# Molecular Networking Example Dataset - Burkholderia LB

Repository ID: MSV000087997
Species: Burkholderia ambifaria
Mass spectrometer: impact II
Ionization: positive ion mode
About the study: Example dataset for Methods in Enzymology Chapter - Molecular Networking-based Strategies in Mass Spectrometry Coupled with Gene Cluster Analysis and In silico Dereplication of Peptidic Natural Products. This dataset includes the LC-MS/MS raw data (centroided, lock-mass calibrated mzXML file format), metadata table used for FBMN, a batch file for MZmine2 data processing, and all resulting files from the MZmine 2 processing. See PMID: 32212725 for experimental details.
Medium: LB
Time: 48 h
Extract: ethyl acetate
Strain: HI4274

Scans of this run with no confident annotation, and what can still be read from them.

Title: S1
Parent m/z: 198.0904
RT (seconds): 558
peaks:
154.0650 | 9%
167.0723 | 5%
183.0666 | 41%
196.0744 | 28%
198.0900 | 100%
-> C13H12NO+; most likely C13H11NO as [M+H]+. No structure assigned.

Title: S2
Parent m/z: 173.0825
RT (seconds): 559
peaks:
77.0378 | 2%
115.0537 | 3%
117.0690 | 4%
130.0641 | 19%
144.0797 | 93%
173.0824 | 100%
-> Fragments with one fitting formula: 144.0797 C10H10N+, 130.0641 C9H8N+. Possible markers: 130.0641 (indole methylene).

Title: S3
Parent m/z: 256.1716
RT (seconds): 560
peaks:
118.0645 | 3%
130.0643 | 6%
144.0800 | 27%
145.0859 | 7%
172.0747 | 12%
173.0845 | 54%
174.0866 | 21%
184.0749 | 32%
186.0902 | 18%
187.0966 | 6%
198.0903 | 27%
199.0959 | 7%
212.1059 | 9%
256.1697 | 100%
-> Unknown.

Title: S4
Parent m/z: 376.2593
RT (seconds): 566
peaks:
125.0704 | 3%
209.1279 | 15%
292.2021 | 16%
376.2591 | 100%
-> Tentatively CC(C)(C)C(=O)Nc1cc(NC(=O)C(C)(C)C)cc(NC(=O)C(C)(C)C)c1 (C21H33N3O3, [M+H]+).
Ranked candidates for C21H33N3O3 [M+H]+: CC(C)(C)C(=O)Nc1cc(NC(=O)C(C)(C)C)cc(NC(=O)C(C)(C)C)c1 0.53; N-[3,5-bis(3-methylbutanoylamino)phenyl]-3-methylbutanamide, CC(C)CC(=O)Nc1cc(NC(=O)CC(C)C)cc(NC(=O)CC(C)C)c1 0.12; something else 0.35

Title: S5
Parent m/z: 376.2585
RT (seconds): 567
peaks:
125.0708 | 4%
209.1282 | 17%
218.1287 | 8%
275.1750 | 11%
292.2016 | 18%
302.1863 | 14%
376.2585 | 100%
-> Assigned ions: 302.1863 C17H24N3O2+, 292.2016 C16H26N3O2+, 209.1282 C11H17N2O2+. Tentatively CC(C)(C)C(=O)Nc1cc(NC(=O)C(C)(C)C)cc(NC(=O)C(C)(C)C)c1 (C21H33N3O3, [M+H]+).
Ranked candidates for C21H33N3O3 [M+H]+: CC(C)(C)C(=O)Nc1cc(NC(=O)C(C)(C)C)cc(NC(=O)C(C)(C)C)c1 0.68; something else 0.32

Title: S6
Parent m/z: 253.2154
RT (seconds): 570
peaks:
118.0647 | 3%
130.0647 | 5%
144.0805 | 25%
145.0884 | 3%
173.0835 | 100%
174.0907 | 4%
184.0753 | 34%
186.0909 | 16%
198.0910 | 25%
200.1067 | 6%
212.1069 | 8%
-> No annotation.

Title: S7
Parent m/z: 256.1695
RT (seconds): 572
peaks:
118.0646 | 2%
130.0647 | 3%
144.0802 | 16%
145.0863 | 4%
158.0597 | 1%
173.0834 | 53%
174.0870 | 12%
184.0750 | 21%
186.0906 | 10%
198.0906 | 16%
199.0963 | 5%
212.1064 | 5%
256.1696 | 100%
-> Candidate ion formulas, none certain: C17H22NO+ 0.79. Top candidate: [M+H]+ of C17H21NO. Assuming C17H22NO+: main product ions: 198.0906 C13H12NO+, 184.0750 C12H10NO+.

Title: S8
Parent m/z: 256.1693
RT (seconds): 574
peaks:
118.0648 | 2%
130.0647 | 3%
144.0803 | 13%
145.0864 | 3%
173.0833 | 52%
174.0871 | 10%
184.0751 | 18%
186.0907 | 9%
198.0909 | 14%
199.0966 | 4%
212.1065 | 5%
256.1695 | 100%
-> Candidate ion formulas, none certain: C17H22NO+ 0.89. Top candidate: [M+H]+ of C17H21NO. Assuming C17H22NO+: peaks explained: 198.0909 C13H12NO+, 186.0907 C12H12NO+, 184.0751 C12H10NO+, 144.0803 C10H10N+.

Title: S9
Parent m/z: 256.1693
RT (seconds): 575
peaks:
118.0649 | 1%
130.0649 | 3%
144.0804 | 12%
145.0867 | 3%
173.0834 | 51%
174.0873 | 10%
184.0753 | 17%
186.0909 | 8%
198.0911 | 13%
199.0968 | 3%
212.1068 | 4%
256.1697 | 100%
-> Candidate ion formulas, none certain: C17H22NO+ 0.92. Top candidate: [M+H]+ of C17H21NO. Assuming C17H22NO+: fragment formulas: 198.0911 C13H12NO+, 184.0753 C12H10NO+, 144.0804 C10H10N+.

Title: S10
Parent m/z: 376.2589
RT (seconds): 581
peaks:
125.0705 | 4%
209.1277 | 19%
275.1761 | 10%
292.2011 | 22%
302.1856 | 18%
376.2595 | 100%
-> Fragment formulas: 302.1856 C17H24N3O2+, 292.2011 C16H26N3O2+, 275.1761 C16H23N2O2+, 209.1277 C11H17N2O2+, 125.0705 C6H9N2O+. [M+H]+ of C21H33N3O3, probably CC(C)(C)C(=O)Nc1cc(NC(=O)C(C)(C)C)cc(NC(=O)C(C)(C)C)c1.
Ranked candidates for C21H33N3O3 [M+H]+: CC(C)(C)C(=O)Nc1cc(NC(=O)C(C)(C)C)cc(NC(=O)C(C)(C)C)c1 0.71; something else 0.29

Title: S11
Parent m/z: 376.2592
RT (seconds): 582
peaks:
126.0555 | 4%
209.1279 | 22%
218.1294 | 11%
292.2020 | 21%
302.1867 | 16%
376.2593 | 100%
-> Main product ions: 292.2020 C16H26N3O2+, 209.1279 C11H17N2O2+, 126.0555 C6H8NO2+. Tentatively CC(C)(C)C(=O)Nc1cc(NC(=O)C(C)(C)C)cc(NC(=O)C(C)(C)C)c1 (C21H33N3O3, [M+H]+).
Ranked candidates for C21H33N3O3 [M+H]+: CC(C)(C)C(=O)Nc1cc(NC(=O)C(C)(C)C)cc(NC(=O)C(C)(C)C)c1 0.68; N-[3,5-bis(2-methylbutanoylamino)phenyl]-2-methylbutanamide, CCC(C)C(=O)Nc1cc(NC(=O)C(C)CC)cc(NC(=O)C(C)CC)c1 0.06; N-[3,5-bis(3-methylbutanoylamino)phenyl]-3-methylbutanamide, CC(C)CC(=O)Nc1cc(NC(=O)CC(C)C)cc(NC(=O)CC(C)C)c1 0.03; something else 0.23

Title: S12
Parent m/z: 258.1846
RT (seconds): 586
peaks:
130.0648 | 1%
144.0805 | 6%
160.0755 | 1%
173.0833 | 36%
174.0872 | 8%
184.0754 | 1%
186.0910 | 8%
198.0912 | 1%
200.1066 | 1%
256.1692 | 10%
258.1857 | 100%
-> Assigned ions: 186.0910 C12H12NO+, 144.0805 C10H10N+. [M+H]+ of C17H23NO, probably HMHQ, CCCCCCCc1[nH]c2ccccc2c(=O)c1C. Likely class: Quinolines and derivatives.
Ranked candidates for C17H23NO [M+H]+: HMHQ, CCCCCCCc1[nH]c2ccccc2c(=O)c1C 0.82; something else 0.18

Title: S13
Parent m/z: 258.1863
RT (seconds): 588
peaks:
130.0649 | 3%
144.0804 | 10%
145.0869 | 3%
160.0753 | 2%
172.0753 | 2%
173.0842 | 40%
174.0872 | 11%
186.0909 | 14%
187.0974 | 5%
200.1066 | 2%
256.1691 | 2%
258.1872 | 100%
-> Fragments with one fitting formula: 144.0804 C10H10N+, 130.0649 C9H8N+.

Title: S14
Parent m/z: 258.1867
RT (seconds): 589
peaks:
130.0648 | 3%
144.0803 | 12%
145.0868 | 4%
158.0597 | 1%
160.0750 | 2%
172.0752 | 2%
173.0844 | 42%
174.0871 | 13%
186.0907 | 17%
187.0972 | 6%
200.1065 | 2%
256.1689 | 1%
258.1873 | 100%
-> Fragments with one fitting formula: 144.0803 C10H10N+, 130.0648 C9H8N+.

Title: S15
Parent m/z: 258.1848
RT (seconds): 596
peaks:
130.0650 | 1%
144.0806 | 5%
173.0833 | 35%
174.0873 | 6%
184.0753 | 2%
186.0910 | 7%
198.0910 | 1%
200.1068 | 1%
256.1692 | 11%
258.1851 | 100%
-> Assigned ions: 186.0910 C12H12NO+, 144.0806 C10H10N+. [M+H]+ of C17H23NO, probably HMHQ, CCCCCCCc1[nH]c2ccccc2c(=O)c1C. Likely class: Quinolines and derivatives.
Ranked candidates for C17H23NO [M+H]+: HMHQ, CCCCCCCc1[nH]c2ccccc2c(=O)c1C 0.82; something else 0.18

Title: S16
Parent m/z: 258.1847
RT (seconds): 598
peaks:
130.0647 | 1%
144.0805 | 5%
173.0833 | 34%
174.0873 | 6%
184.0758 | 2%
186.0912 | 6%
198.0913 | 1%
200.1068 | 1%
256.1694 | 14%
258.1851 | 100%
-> Main product ions: 186.0912 C12H12NO+, 144.0805 C10H10N+. [M+H]+ of C17H23NO, probably HMHQ, CCCCCCCc1[nH]c2ccccc2c(=O)c1C.
Ranked candidates for C17H23NO [M+H]+: HMHQ, CCCCCCCc1[nH]c2ccccc2c(=O)c1C 0.81; something else 0.19

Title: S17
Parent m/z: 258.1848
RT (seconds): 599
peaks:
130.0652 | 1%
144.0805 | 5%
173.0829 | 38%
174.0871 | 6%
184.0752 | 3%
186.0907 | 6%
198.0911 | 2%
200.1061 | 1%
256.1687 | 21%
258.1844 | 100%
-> Peaks explained: 186.0907 C12H12NO+, 144.0805 C10H10N+. [M+H]+ of C17H23NO, probably HMHQ, CCCCCCCc1[nH]c2ccccc2c(=O)c1C.
Ranked candidates for C17H23NO [M+H]+: HMHQ, CCCCCCCc1[nH]c2ccccc2c(=O)c1C 0.81; something else 0.19

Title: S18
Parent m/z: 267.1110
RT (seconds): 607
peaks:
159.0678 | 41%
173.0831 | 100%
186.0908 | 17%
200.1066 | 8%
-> Fragments: 200.1066 C13H14NO+, 186.0908 C12H12NO+. C16H15N2O2+; most likely C16H14N2O2 as [M+H]+. No structure assigned.

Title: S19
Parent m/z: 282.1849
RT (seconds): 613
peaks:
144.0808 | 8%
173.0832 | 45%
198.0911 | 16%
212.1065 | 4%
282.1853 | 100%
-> Main product ions: 198.0911 C13H12NO+, 144.0808 C10H10N+. C19H24NO+; most likely C19H23NO as [M+H]+. No structure assigned.

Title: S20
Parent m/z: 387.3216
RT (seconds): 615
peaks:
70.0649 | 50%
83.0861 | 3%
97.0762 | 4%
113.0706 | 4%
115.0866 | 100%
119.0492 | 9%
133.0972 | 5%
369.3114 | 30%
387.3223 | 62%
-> Mass differences fit H2O to 369.3114. Assigned ions: 369.3114 C21H41N2O3+, 133.0972 C5H13N2O2+, 119.0492 C8H7O+, 115.0866 C5H11N2O+, 70.0649 C4H8N+. [M+H]+ of C21H42N2O4; a weak lead is 3-hydroxyhexadecanoyl ornithine, CCCCCCCCCCCCCC(O)CC(=O)NC(CCCN)C(=O)O or something close to it. Likely class: Carboxylic acids and derivatives.
Ranked candidates for C21H42N2O4 [M+H]+: 3-hydroxyhexadecanoyl ornithine, CCCCCCCCCCCCCC(O)CC(=O)NC(CCCN)C(=O)O 0.55; something else 0.45

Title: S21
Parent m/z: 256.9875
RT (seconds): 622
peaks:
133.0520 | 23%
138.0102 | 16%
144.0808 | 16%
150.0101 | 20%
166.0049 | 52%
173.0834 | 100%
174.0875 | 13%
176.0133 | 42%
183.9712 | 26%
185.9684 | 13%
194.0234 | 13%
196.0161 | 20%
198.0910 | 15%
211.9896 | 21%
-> Assigned ions: 196.0161 C9H7ClNO2+, 183.9712 C8H4Cl2N+, 166.0049 C8H5ClNO+, 150.0101 C8H5ClN+. Ion formula probably C10H7Cl2N2O2+.

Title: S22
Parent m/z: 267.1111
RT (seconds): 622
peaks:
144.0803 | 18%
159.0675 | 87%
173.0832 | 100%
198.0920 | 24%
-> Ion formula probably C16H15N2O2+. This scan alone may not settle the call.

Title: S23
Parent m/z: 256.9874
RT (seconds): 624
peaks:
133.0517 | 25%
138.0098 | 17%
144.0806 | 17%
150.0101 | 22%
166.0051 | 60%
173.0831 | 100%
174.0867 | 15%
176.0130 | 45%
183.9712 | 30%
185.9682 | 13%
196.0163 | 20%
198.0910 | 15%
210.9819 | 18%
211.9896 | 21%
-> Mass differences fit CH2O2 to 210.9819. Assigned ions: 183.9712 C8H4Cl2N+, 166.0051 C8H5ClNO+, 150.0101 C8H5ClN+. Ion formula probably C10H7Cl2N2O2+.

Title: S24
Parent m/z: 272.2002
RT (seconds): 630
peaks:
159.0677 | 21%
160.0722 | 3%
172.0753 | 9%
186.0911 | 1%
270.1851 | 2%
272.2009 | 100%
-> Peaks explained: 186.0911 C12H12NO+, 172.0753 C11H10NO+. Tentatively 2-Nonylquinolin-4(1h)-One, CCCCCCCCCc1cc(=O)c2ccccc2[nH]1 (C18H25NO, [M+H]+).
Ranked candidates for C18H25NO [M+H]+: 2-Nonylquinolin-4(1h)-One, CCCCCCCCCc1cc(=O)c2ccccc2[nH]1 0.63; 3-methyl-2-octyl-1H-quinolin-4-one, CCCCCCCCc1[nH]c2ccccc2c(=O)c1C 0.04; something else 0.33

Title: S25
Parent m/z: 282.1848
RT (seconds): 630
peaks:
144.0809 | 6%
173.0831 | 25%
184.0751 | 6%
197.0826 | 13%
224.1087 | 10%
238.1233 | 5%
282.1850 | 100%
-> Assigned ions: 238.1233 C16H16NO+, 184.0751 C12H10NO+, 144.0809 C10H10N+. C19H24NO+; most likely C19H23NO as [M+H]+. No structure assigned.
Ranked candidates for C19H23NO [M+H]+: CCCCC=CC=CCc1[nH]c2ccccc2c(=O)c1C (in silico) 0.15; CCC=CCCC1CCc2cc(=O)c3ccccc3n2C1 0.07; something else 0.78

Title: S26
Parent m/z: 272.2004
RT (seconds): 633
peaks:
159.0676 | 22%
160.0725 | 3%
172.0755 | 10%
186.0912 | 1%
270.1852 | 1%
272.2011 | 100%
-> Tentatively 2-Nonylquinolin-4(1h)-One, CCCCCCCCCc1cc(=O)c2ccccc2[nH]1 (C18H25NO, [M+H]+).
Ranked candidates for C18H25NO [M+H]+: 2-Nonylquinolin-4(1h)-One, CCCCCCCCCc1cc(=O)c2ccccc2[nH]1 0.63; 3-methyl-2-octyl-1H-quinolin-4-one, CCCCCCCCc1[nH]c2ccccc2c(=O)c1C 0.04; something else 0.33

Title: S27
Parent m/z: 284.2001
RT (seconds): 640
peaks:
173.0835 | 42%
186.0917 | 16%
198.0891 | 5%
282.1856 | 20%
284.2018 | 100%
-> C19H26NO+; most likely C19H25NO as [M+H]+. No structure assigned. Likely class: Quinolines and derivatives.

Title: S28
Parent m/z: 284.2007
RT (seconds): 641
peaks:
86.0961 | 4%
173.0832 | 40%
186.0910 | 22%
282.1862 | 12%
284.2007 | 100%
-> Assigned ions: 186.0910 C12H12NO+, 86.0961 C5H12N+. C19H26NO+; most likely C19H25NO as [M+H]+. No structure assigned.

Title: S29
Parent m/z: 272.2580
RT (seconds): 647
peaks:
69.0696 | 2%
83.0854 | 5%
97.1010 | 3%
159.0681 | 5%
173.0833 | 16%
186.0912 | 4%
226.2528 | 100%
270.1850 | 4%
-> Mass differences fit CH2O2 to 226.2528. Fragments: 226.2528 C15H32N+, 83.0854 C6H11+. [M+H]+ of C16H33NO2; a weak lead is 2-aminohexadecanoic acid, CCCCCCCCCCCCCCC(N)C(=O)O or something close to it. Likely class: Carboxylic acids and derivatives.
Ranked candidates for C16H33NO2 [M+H]+: 2-aminohexadecanoic acid, CCCCCCCCCCCCCCC(N)C(=O)O 0.50; something else 0.50
